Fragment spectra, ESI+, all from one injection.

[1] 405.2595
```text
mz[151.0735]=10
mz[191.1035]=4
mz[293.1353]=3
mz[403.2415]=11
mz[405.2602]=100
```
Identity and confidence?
Best ion formula, uncertain: C22H38NaO5+. A better scan would help confirm this. Retention 7.5 min.

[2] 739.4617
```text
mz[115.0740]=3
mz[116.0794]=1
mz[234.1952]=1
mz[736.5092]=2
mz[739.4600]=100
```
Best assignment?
Composition C38H68NaO12+; not identified further. Another ion of the same compound would help confirm this. Retention 7.6 min.

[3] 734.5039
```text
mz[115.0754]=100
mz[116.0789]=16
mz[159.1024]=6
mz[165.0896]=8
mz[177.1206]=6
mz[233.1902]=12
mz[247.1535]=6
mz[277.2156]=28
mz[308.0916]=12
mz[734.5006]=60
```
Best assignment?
Tentatively CCCCCCCCc1ccc(OCCOCCOCCOCCOCCOCCOCCOCCOCCOCCOC(=O)CCC)cc1 (C38H68O12, [M+NH4]+). Estimated probability 0.60. Retention 7.6 min.
Fragment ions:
115.0754 C6H11O2+
165.0896 C10H13O2+
233.1902 C16H25O+
247.1535 C12H23O5+
277.2156 C18H29O2+
308.0916 C18H14NO4+
734.5006 C38H72NO12+ precursor
Structure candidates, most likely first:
CCCCCCCCc1ccc(OCCOCCOCCOCCOCCOCCOCCOCCOCCOCCOC(=O)CCC)cc1 as [M+NH4]+ 60%
C=COCCOCCOCCOCCOCCOCCOCCOCCOCCOCCOCCOc1ccc(CCCCCCCC)cc1 as [M+NH4]+ 5%
CCCCCCCCc1ccc(OCCOCCOCCOCCOCCOCCOCCOCCOCCOCCOCCOCCN)cc1 as [M+H]+ 4%
CCCC(=O)OCCOCCOCCOCCOCCOCCOCCOCCOCCOCCOc1ccc(C(C)(C)CC(C)(C)C)cc1 as [M+NH4]+ (in silico) 3%
not listed 28%

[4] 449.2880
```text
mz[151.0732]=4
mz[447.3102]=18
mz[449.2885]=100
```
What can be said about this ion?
Best ion formula, uncertain: C24H42NaO6+. Another ion of the same compound would help confirm this. Retention 7.6 min.

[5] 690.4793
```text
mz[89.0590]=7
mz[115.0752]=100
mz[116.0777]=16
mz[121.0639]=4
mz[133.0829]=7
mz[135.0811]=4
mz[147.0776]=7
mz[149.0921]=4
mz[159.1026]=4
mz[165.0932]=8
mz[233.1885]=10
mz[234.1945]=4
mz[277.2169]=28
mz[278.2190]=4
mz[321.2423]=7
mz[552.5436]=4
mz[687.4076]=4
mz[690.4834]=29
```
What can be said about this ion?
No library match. Formula: undetermined. By mass alone: 115.0752 C6H11O2+, 89.0590 C4H9O2+. Retention 7.6 min.

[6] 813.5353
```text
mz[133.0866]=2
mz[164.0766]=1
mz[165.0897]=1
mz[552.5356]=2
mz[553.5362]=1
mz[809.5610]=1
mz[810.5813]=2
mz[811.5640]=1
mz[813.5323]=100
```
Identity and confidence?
Best ion formula, uncertain: C42H78NaO13+. Another ion of the same compound would help confirm this. Retention 7.7 min.

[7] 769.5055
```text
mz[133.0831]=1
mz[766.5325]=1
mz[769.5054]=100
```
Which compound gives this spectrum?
Composition C40H74NaO12+; not identified further. Another ion of the same compound would help confirm this. Retention 7.7 min.

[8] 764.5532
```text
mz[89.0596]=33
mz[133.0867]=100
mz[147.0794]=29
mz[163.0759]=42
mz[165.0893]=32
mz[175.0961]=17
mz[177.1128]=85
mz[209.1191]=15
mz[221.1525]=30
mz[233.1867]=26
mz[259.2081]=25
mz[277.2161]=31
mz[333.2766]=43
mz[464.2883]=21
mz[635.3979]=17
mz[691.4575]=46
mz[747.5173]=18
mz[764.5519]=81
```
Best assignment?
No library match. Formula: undetermined. By mass alone: 89.0596 C4H9O2+. Possible markers: 89.0596 (polyethylene glycol unit). Retention 7.7 min.

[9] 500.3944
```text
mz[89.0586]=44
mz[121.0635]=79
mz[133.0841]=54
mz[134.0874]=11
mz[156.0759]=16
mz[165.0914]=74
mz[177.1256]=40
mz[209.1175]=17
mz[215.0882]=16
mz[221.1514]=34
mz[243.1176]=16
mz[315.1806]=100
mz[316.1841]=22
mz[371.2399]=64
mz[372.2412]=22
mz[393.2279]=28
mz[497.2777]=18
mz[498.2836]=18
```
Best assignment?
C28H54NO6+; most likely C28H50O6 as [M+NH4]+. No structure assigned. A better scan would help confirm this. Estimated probability 0.92. Retention 7.7 min.
Fragment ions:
121.0635 C8H9O+
165.0914 C10H13O2+
209.1175 C12H17O3+
315.1806 C16H27O6+
371.2399 C20H35O6+
Structure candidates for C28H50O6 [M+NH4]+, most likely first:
CC(C)(C)CC(C)(C)c1ccc(OCCOCCOCCOCCOCCOC(C)(C)C)cc1 (in silico) 18%
not listed 82%

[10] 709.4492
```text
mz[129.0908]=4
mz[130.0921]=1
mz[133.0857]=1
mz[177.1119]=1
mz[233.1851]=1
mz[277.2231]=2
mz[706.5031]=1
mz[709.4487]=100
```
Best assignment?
C37H66NaO11+; most likely C37H66O11 as [M+Na]+. No structure assigned. Another ion of the same compound would help confirm this. Estimated probability 0.87. Retention 7.9 min.
Fragment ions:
129.0908 C7H13O2+
709.4487 C37H66NaO11+ precursor

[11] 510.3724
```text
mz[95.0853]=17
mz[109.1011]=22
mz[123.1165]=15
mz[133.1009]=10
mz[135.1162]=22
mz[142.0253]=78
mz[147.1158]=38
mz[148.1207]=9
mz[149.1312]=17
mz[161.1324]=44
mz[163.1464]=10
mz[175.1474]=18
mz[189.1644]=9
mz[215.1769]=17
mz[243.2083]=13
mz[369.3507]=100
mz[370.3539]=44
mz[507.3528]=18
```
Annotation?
Tentatively CC(C)CCCC(C)C1CCC2C3CC=C4CC(OP(=O)(O)OCCN)CCC4(C)C3CCC12C (C29H52NO4P, [M+H]+). Estimated probability 0.57. Retention 7.9 min.
Fragment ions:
95.0853 C7H11+
109.1011 C8H13+
123.1165 C9H15+
133.1009 C10H13+
135.1162 C10H15+
142.0253 C2H9NO4P+
147.1158 C11H15+
149.1312 C11H17+
161.1324 C12H17+
175.1474 C13H19+
369.3507 C27H45+
Structure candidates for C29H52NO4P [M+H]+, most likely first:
CC(C)CCCC(C)C1CCC2C3CC=C4CC(OP(=O)(O)OCCN)CCC4(C)C3CCC12C 57%
CC(C)CCCC(C)C1CCC2C3CC=C4CC(NCCOP(=O)(O)O)CCC4(C)C3CCC12C (in silico) 4%
not listed 39%

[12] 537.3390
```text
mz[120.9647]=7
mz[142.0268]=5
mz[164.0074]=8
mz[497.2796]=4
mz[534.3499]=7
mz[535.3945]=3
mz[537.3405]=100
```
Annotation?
Reads as siloxane background ion. A better scan would help confirm this. Estimated probability 0.93. Retention 8.1 min.

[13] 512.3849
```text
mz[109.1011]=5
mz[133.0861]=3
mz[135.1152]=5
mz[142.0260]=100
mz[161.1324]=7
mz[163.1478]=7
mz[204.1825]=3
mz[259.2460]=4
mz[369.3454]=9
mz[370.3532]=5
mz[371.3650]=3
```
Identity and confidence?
C29H55NO4P+; most likely C29H54NO4P as [M+H]+. No structure assigned. Estimated probability 0.80. Retention 8.1 min.
Fragment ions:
109.1011 C8H13+
142.0260 C2H9NO4P+
161.1324 C12H17+
163.1478 C12H19+
Structure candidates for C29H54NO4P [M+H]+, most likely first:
CC(C)CCCC(C)C1CCC2C3CCC4CC(OP(=O)(O)OCCN)CCC4(C)C3CCC12C (in silico) 16%
not listed 84%

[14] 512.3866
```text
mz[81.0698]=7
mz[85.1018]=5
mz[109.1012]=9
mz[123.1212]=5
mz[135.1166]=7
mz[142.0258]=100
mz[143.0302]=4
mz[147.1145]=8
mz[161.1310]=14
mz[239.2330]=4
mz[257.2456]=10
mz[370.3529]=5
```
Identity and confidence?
C29H55NO4P+; most likely C29H54NO4P as [M+H]+. No structure assigned. Estimated probability 0.78. Retention 8.2 min.
Fragment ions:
81.0698 C6H9+
85.1018 C6H13+
109.1012 C8H13+
135.1166 C10H15+
142.0258 C2H9NO4P+
Structure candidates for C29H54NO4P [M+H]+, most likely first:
CC(C)CCCC(C)C1CCC2C3CCC4CC(OP(=O)(O)OCCN)CCC4(C)C3CCC12C (in silico) 16%
not listed 84%

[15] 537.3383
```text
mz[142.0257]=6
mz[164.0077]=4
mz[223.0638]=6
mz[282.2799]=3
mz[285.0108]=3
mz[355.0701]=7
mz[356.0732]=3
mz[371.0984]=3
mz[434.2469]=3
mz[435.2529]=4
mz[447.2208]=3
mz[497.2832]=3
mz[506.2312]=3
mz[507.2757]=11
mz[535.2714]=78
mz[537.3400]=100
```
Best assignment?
Best ion formula, uncertain: C28H50NaO8+. Another ion of the same compound would help confirm this. Retention 8.3 min.

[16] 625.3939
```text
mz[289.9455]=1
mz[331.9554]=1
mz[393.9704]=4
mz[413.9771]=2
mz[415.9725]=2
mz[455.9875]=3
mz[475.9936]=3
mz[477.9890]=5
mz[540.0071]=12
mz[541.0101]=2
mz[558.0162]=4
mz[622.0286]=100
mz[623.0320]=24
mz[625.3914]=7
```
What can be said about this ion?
Best ion formula, uncertain: C32H58NaO10+. Another ion of the same compound would help confirm this. Some main peaks are unassigned, so the spectrum may be mixed. Retention 8.3 min.

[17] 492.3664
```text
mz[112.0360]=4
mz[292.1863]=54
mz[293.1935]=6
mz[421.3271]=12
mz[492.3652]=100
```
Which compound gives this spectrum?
C27H51NNaO5+; most likely C27H51NO5 as [M+Na]+. No structure assigned. Class: Carboxylic acids and derivatives. A better scan would help confirm this. Estimated probability 0.73. Retention 8.5 min.
Fragment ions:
112.0360 C3H7NNaO2+
292.1863 C15H27NNaO3+
421.3271 C24H46NaO4+
492.3652 C27H51NNaO5+ precursor

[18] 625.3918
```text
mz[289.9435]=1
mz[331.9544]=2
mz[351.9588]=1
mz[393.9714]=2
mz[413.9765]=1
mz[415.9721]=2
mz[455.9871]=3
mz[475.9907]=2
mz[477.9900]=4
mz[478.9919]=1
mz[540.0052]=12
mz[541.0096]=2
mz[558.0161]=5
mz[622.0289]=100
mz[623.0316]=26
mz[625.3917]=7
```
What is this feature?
Best ion formula, uncertain: C34H57O10+. This spectrum alone may not be enough to confirm it. Some main peaks are unassigned, so the spectrum may be mixed. Retention 8.6 min.

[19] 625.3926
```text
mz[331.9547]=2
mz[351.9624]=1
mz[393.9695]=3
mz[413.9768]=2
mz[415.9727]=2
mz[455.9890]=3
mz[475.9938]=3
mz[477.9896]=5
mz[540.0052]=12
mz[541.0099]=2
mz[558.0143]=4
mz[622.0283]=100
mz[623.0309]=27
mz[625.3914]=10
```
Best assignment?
Best ion formula, uncertain: C32H58NaO10+. Another ion of the same compound would help confirm this. Some main peaks are unassigned, so the spectrum may be mixed. Retention 8.7 min.

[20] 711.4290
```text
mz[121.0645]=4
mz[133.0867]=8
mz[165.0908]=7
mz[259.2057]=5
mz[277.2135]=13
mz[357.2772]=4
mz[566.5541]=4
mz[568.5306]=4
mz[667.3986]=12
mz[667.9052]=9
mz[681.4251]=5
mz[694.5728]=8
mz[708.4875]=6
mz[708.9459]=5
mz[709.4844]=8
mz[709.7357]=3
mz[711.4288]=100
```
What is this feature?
Best ion formula, uncertain: C36H64NaO12+. Another ion of the same compound would help confirm this. Retention 8.8 min.

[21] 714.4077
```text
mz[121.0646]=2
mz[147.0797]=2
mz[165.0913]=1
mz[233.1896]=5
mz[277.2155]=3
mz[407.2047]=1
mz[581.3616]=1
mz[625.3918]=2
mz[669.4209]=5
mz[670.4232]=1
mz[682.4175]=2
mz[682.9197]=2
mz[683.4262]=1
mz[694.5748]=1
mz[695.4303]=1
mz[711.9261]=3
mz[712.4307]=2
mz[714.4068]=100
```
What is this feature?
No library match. Formula: undetermined. By mass alone: 165.0913 C10H13O2+, 121.0646 C8H9O+. Retention 8.9 min.

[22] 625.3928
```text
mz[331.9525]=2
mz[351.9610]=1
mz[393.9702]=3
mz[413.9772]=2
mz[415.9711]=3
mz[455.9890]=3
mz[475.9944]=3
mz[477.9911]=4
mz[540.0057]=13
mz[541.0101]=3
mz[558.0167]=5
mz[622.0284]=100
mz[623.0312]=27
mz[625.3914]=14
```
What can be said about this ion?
Best ion formula, uncertain: C32H58NaO10+. Another ion of the same compound would help confirm this. Some main peaks are unassigned, so the spectrum may be mixed. Retention 9.2 min.

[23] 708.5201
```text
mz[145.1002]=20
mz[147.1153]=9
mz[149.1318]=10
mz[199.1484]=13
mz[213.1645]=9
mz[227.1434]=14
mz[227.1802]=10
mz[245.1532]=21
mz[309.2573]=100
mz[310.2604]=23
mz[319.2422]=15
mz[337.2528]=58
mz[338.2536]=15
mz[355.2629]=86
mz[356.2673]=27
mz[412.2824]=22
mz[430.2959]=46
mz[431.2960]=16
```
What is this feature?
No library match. Formula: undetermined. By mass alone: 149.1318 C11H17+, 145.1002 C11H13+. Retention 9.2 min.

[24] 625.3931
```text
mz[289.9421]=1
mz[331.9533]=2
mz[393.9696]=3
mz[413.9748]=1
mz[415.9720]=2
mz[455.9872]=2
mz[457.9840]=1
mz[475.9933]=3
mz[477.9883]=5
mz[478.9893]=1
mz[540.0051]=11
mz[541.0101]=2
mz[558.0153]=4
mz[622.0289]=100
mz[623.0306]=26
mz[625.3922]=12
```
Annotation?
Best ion formula, uncertain: C32H58NaO10+. Another ion of the same compound would help confirm this. Some main peaks are unassigned, so the spectrum may be mixed. Retention 9.3 min.

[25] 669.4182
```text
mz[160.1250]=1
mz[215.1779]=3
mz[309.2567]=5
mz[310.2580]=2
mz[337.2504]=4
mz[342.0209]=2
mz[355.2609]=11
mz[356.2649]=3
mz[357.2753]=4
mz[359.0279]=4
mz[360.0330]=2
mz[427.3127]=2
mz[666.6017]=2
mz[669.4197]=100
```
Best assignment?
C34H62NaO11+; most likely C34H62O11 as [M+Na]+. No structure assigned. Another ion of the same compound would help confirm this. Estimated probability 0.75. Retention 9.3 min.
Fragment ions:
160.1250 C12H16+•
215.1779 C16H23+
309.2567 C23H33+
357.2753 C22H38NaO2+
669.4197 C34H62NaO11+ precursor

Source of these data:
Organism: Homo sapiens
MS platform: maXis
Study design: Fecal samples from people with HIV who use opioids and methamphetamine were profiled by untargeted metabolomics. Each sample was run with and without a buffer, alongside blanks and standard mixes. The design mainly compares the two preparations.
Preparation in this study: Feces extracted in 50% MeOH with sulfamethazine, diluted 10x, C18 reversed-phase UHPLC on a Bruker maXis Impact QTOF.
Clinical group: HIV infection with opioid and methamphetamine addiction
Method: C18 RP-UHPLC, Bruker maXis Impact
Material: feces
Extract: 50% methanol
Treatment: with buffer
Project: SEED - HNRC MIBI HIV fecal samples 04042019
Keywords: CMI, SEED, HIV, fecal, Human
Accession: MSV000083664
